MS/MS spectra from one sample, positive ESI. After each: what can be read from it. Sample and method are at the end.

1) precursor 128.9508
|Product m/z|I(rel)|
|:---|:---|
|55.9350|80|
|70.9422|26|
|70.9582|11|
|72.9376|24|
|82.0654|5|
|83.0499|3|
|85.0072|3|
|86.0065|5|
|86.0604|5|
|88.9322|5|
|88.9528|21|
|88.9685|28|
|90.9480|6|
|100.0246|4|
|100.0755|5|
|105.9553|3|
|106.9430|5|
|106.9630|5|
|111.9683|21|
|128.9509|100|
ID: Likely inorganic or metal-containing ion. Estimated probability 0.80. RT = 1.9 min

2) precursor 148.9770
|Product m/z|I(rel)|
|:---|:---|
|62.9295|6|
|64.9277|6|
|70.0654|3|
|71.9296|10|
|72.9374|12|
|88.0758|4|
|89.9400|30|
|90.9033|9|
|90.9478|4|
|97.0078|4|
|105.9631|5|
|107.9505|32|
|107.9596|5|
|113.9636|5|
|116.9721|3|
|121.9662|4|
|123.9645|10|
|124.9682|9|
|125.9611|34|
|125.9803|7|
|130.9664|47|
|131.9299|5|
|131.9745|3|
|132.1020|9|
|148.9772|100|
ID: Likely inorganic or metal-containing ion. Estimated probability 0.80. RT = 1.4 min

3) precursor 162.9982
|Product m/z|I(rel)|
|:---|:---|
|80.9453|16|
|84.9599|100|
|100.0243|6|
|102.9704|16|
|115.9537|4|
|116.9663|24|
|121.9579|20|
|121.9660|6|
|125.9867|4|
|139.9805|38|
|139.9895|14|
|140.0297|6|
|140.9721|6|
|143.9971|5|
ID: Likely inorganic or metal-containing ion. Estimated probability 0.80. RT = 1.3 min

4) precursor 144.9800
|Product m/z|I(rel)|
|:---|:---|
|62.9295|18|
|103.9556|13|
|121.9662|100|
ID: Likely inorganic or metal-containing ion. Estimated probability 0.80. RT = 1.6 min

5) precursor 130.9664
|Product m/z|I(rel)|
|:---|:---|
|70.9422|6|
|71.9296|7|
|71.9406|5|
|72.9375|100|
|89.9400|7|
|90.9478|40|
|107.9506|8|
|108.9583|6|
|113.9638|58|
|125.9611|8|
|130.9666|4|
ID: Likely inorganic or metal-containing ion. Estimated probability 0.80. RT = 1.6 min

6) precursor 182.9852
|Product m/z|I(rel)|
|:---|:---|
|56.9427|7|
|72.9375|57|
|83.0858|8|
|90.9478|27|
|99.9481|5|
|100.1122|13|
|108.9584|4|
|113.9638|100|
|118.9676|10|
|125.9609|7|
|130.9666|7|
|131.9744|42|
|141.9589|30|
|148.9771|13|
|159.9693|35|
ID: Likely inorganic or metal-containing ion. Estimated probability 0.80. RT = 1.6 min

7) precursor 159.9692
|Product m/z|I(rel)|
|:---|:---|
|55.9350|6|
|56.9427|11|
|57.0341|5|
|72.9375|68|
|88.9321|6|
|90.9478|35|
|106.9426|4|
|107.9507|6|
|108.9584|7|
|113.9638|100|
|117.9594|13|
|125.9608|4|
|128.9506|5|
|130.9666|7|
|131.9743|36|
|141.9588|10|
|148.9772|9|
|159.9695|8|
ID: Likely inorganic or metal-containing ion. Estimated probability 0.80. RT = 1.2 min

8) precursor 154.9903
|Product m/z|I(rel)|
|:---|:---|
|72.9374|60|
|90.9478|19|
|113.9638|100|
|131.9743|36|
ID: Likely inorganic or metal-containing ion. Estimated probability 0.80. RT = 1.8 min

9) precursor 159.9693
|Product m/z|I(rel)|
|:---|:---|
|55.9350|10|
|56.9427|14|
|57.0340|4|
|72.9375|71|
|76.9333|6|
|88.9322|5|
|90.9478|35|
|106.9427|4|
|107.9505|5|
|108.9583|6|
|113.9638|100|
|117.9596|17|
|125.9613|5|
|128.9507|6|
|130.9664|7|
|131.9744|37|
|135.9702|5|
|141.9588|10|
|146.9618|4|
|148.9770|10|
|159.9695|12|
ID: Likely inorganic or metal-containing ion. Estimated probability 0.80. RT = 1.7 min

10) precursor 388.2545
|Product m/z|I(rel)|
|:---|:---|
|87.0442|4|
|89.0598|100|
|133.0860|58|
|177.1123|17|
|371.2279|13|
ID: [M+NH4]+ of C16H34O9; best candidate, uncertain: Octaethylene glycol, OCCOCCOCCOCCOCCOCCOCCOCCO. Likely class: Organooxygen compounds. Estimated probability 0.50. RT = 1.9 min.
Fragment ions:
m/z 87.0442 C4H7O2+
m/z 89.0598 C4H9O2+
m/z 133.0860 C6H13O3+
m/z 177.1123 C8H17O4+
m/z 371.2279 C16H35O9+ loss of NH3
Chance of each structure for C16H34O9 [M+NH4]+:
Octaethylene glycol, OCCOCCOCCOCCOCCOCCOCCOCCO: 0.50
none of these: 0.50

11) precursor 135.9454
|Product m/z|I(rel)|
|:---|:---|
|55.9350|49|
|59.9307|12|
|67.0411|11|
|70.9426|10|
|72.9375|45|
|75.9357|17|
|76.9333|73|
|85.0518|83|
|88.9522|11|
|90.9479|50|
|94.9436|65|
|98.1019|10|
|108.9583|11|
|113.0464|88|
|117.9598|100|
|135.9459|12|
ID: Likely inorganic or metal-containing ion. Estimated probability 0.80. RT = 1.5 min

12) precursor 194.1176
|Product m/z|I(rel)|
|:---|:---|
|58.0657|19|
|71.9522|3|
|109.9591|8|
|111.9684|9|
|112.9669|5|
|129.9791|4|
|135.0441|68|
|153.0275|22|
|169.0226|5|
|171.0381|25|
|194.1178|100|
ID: Ion C11H16NO2+, likely [M]+ of C11H16NO2; structure open. A better scan would help confirm this. Estimated probability 0.76. RT = 1.6 min.
Fragment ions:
m/z 58.0657 C3H8N+
m/z 135.0441 C8H7O2+ loss of C3H9N
m/z 194.1178 C11H16NO2+ precursor
Chance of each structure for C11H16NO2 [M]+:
(4-carboxyphenyl)methyl-trimethylazanium, C[N+](C)(C)Cc1ccc(C(=O)O)cc1: 0.43
(3-carboxyphenyl)methyl-trimethylazanium, C[N+](C)(C)Cc1cccc(C(=O)O)c1: 0.03
none of these: 0.54

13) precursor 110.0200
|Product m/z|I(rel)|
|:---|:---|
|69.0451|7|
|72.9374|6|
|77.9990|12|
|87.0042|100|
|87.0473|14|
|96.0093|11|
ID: Probably not a sample metabolite as such: magnesium adduct ion, MgC2H4N3O+. A better scan would help confirm this. Estimated probability 0.90. RT = 1.2 min

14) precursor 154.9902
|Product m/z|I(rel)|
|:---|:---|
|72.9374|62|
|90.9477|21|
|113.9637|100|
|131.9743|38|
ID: Likely inorganic or metal-containing ion. Estimated probability 0.80. RT = 1.1 min

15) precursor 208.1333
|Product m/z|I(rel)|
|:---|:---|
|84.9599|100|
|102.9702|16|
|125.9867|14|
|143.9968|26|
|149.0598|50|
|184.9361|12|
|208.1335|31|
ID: Ion formula C12H18NO2+; adduct and structure open. A better scan would help confirm this. Some main peaks are unassigned, so the spectrum may be mixed. RT = 1.8 min

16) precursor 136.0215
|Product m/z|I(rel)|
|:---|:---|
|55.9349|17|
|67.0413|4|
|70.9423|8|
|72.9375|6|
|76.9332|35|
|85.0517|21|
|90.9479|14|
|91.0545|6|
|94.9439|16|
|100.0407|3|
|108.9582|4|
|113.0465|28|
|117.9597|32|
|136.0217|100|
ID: Likely inorganic or metal-containing ion. Estimated probability 0.80. RT = 1.3 min

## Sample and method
Acquired on: Q Exactive
Study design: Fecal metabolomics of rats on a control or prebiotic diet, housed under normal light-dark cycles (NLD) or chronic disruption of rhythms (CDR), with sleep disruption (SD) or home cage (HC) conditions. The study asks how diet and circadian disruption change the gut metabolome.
Sample metadata: run type: blank
Data set: ONR Primary - Rat - fecal
